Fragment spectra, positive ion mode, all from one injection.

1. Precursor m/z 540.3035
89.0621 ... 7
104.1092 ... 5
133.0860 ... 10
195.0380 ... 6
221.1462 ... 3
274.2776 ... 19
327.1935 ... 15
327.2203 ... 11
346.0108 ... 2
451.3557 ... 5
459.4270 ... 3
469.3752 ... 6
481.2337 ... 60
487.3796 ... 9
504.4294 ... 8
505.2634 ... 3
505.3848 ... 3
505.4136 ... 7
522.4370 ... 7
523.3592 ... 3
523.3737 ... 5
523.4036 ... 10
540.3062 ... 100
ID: Tentatively the lipid LPC 18:3 (C26H48NO7P, [M+Na]+). Another ion of the same compound would help confirm this. RT = 71 s.
Annotated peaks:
- 481.2337 C23H39NaO7P+ (loss of C3H9N)
- 540.3062 C26H48NNaO7P+ (precursor)

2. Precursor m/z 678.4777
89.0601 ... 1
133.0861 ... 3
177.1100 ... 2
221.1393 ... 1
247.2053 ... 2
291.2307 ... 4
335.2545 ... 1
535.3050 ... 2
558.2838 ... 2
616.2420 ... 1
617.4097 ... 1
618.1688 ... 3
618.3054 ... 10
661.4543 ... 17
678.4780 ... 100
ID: [M+NH4]+ of C35H64O11; a weak lead is CCCCCCCCCc1ccc(OCCOCCOCCOCCOCCOCCOCCOCCOCCOCCO)cc1 or something close to it. RT = 81 s.
Annotated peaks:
- 89.0601 C4H9O2+
- 133.0861 C6H13O3+
- 221.1393 C10H21O5+
- 247.2053 C17H27O+
- 291.2307 C19H31O2+
- 661.4543 C35H65O11+ (loss of NH3)
- 678.4780 C35H68NO11+ (precursor)
Structure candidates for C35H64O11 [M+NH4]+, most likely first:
- CCCCCCCCCc1ccc(OCCOCCOCCOCCOCCOCCOCCOCCOCCOCCO)cc1: 39%
- CCCCCCC(C)(C)c1ccc(OCCOCCOCCOCCOCCOCCOCCOCCOCCOCCO)cc1: 7%
- CC(C)CCCCCCc1ccc(OCCOCCOCCOCCOCCOCCOCCOCCOCCOCCO)cc1: 6%
- CC(C)C(C)CC(C)(C)c1ccc(OCCOCCOCCOCCOCCOCCOCCOCCOCCOCCO)cc1: 5%
- CCC(C)CCC(CC)c1ccc(OCCOCCOCCOCCOCCOCCOCCOCCOCCOCCO)cc1: 5%
- none of these: 38%

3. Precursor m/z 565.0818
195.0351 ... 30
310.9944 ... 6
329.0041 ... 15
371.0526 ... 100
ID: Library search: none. Formula candidates: C16H27N2O16P2+, score 0.29. RT = 73 s

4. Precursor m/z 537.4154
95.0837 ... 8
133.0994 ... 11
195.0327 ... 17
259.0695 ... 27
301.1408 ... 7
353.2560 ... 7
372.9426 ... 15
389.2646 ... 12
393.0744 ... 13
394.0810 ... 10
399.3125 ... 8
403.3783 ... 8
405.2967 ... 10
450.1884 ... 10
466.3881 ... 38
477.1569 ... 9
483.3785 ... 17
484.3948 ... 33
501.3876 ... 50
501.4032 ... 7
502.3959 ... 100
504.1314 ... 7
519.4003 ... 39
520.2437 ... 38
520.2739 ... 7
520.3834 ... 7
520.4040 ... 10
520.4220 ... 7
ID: Ion formula probably C32H57O6+. RT = 70 s

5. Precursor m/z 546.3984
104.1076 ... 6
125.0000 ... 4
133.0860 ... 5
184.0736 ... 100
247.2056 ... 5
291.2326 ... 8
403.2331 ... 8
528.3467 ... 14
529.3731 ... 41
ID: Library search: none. No formula scored well. Precursor loses NH3 to 529.3731. Small ions: 104.1076 C5H14NO+. RT = 90 s

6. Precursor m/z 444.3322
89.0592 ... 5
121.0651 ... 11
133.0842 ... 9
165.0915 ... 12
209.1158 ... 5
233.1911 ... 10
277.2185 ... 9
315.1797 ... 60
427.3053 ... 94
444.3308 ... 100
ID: Likely CC(C)(C)CC(C)(C)c1ccc(OCCOCCOCCOCCOCCO)cc1 (C24H42O6, [M+NH4]+). RT = 75 s.
Annotated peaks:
- 121.0651 C8H9O+
- 165.0915 C10H13O2+
- 233.1911 C16H25O+ (piece *CCOc1ccc(C(C)(C)CC(C)(C)C)cc1)
- 315.1797 C16H27O6+ (piece *c1ccc(OCCOCCOCCOCCOCCO)cc1)
- 427.3053 C24H43O6+ (loss of NH3)
- 444.3308 C24H46NO6+ (precursor)
Structure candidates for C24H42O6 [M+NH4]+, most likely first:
- CC(C)(C)CC(C)(C)c1ccc(OCCOCCOCCOCCOCCO)cc1: 73%
- CCCCCC(C)(C)c1ccc(OCCOCCOCCOCCOCCO)cc1: 5%
- none of these: 22%

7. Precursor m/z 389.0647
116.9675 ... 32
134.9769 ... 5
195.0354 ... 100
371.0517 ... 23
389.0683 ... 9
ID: Possibly a dimer of the ion at 195.0354. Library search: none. No formula scored well. RT = 77 s

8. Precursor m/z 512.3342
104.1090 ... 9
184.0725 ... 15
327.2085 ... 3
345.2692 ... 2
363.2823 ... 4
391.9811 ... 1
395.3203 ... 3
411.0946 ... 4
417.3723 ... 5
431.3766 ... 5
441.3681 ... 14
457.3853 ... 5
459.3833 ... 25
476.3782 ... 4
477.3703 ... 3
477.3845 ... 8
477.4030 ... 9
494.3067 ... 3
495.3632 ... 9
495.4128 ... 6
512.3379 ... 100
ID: Ion formula probably C24H51NO8P+. RT = 78 s

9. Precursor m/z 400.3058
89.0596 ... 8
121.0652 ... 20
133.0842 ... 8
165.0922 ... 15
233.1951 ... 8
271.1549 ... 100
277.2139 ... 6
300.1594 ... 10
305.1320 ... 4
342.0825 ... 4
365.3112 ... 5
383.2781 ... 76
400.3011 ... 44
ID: [M+NH4]+ of C22H38O5; best candidate, uncertain: Triton X-45(n=4), CC(C)(C)CC(C)(C)c1ccc(OCCOCCOCCOCCO)cc1. A better scan would help confirm this. RT = 77 s.
Annotated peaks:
- 121.0652 C8H9O+
- 165.0922 C10H13O2+
- 271.1549 C14H23O5+ (loss of C8H19N)
- 383.2781 C22H39O5+ (loss of NH3)
Structure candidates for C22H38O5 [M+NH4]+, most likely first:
- Triton X-45(n=4), CC(C)(C)CC(C)(C)c1ccc(OCCOCCOCCOCCO)cc1: 55%
- none of these: 45%

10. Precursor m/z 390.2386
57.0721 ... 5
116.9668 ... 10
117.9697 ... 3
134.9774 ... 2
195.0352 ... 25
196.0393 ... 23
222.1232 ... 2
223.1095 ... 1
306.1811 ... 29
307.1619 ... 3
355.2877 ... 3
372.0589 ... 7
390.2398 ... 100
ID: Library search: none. Formula candidates: C19H37NO5P+, score 0.09. RT = 77 s

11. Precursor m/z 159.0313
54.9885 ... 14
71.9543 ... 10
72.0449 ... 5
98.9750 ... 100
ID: Reads as inorganic or metal-containing ion. RT = 69 s

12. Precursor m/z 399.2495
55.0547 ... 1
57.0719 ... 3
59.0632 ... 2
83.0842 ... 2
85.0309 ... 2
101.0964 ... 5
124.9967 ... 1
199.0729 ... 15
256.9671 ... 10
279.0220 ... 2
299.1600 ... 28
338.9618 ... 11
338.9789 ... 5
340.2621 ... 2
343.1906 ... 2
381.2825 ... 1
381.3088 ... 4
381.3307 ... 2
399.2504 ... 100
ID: The ion is C18H40O7P+. A better scan would help confirm this. RT = 72 s

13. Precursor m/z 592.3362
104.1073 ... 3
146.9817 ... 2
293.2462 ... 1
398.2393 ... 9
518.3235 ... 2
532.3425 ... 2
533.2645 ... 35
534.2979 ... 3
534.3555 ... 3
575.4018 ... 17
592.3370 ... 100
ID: Tentatively the lipid LPC 22:5 (C30H52NO7P, [M+Na]+). RT = 91 s.
Annotated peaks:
- 104.1073 C5H14NO+
- 146.9817 C2H5NaO4P+
- 532.3425 C27H51NO7P+ (loss of C3HNa)
- 533.2645 C27H43NaO7P+ (loss of C3H9N)
- 592.3370 C30H52NNaO7P+ (precursor)

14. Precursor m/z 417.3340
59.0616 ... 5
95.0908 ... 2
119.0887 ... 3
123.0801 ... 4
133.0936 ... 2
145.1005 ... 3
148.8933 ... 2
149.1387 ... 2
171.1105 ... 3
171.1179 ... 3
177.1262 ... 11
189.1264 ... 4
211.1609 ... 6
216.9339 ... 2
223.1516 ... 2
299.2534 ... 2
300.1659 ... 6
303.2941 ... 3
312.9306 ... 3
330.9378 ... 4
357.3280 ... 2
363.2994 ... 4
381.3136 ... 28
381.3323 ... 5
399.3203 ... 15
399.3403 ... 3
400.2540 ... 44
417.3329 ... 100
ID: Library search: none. No formula scored well. Precursor loses 2 H2O to 381.3136. Small ions: 171.1179 C13H15+. RT = 74 s

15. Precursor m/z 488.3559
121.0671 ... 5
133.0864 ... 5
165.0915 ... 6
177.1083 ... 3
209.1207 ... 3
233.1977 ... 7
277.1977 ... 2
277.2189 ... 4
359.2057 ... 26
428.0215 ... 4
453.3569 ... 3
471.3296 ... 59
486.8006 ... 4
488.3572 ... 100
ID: Likely CC(C)(C)CC(C)(C)c1ccc(OCCOCCOCCOCCOCCOCCO)cc1 (C26H46O7, [M+NH4]+). RT = 70 s.
Annotated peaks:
- 165.0915 C10H13O2+
- 359.2057 C18H31O7+ (piece *c1ccc(OCCOCCOCCOCCOCCOCCO)cc1)
- 471.3296 C26H47O7+ (loss of NH3)
- 488.3572 C26H50NO7+ (precursor)
Structure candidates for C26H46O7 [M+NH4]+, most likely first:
- CC(C)(C)CC(C)(C)c1ccc(OCCOCCOCCOCCOCCOCCO)cc1: 76%
- none of these: 24%

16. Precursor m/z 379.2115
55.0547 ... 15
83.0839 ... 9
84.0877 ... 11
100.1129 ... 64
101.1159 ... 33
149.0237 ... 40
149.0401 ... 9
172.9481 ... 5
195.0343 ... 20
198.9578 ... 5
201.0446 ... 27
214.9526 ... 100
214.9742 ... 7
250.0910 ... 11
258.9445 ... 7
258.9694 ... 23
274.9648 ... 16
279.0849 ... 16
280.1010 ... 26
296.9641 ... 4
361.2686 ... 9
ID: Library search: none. No formula scored well. Small ions: 100.1129 C6H14N+, 55.0547 C4H7+. RT = 74 s

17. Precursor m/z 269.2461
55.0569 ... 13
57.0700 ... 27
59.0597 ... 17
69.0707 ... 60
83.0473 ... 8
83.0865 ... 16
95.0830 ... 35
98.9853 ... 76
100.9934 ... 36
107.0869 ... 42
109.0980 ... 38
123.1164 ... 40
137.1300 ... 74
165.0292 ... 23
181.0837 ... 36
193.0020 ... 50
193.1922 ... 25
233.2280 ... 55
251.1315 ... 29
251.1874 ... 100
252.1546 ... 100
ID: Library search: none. No formula scored well. Small ions: 123.1164 C9H15+, 69.0707 C5H9+, 59.0597 C2H7N2+, 57.0700 C4H9+. RT = 69 s

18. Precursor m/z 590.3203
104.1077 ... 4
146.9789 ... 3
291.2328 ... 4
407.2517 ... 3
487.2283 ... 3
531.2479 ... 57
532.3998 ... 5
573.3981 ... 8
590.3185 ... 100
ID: Probably LPC 22:6, C30H50NO7P, as [M+Na]+. RT = 78 s.
Annotated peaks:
- 104.1077 C5H14NO+
- 291.2328 C19H31O2+
- 531.2479 C27H41NaO7P+ (loss of C3H9N)
- 590.3185 C30H50NNaO7P+ (precursor)

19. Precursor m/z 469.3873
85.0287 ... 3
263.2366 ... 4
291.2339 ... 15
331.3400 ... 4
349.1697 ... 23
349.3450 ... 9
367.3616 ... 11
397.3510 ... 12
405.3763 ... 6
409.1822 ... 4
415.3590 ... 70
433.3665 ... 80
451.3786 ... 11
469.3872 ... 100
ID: Ion C28H53O5+, likely [M+H]+ of C28H52O5; structure open. RT = 93 s.
Annotated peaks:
- 85.0287 C4H5O2+
- 263.2366 C18H31O+
- 349.3450 C24H45O+ (loss of C4H8O4)
- 415.3590 C28H47O2+ (loss of 3 H2O)
- 433.3665 C28H49O3+ (loss of 2 H2O)
- 451.3786 C28H51O4+ (loss of H2O)
- 469.3872 C28H53O5+ (precursor)

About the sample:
Source: Homo sapiens
Sample: treatment: electroconvulsive therapy; time: about 3 weeks, before tenth ECT; material: blood plasma; method: QTOF positive mode; clinical group: treatment-resistant depression
Project: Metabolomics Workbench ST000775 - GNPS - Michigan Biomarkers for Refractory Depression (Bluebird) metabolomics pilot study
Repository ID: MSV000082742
